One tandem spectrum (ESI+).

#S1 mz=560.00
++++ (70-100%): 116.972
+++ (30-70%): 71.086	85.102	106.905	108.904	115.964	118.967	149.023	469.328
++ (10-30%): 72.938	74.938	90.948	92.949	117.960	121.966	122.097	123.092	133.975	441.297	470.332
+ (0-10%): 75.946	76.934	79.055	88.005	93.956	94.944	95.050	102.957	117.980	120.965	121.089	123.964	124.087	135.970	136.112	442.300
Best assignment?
Unknown. Eluted at 50.5 min.

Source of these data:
MS platform: Q Exactive
This injection: run type: blank
Data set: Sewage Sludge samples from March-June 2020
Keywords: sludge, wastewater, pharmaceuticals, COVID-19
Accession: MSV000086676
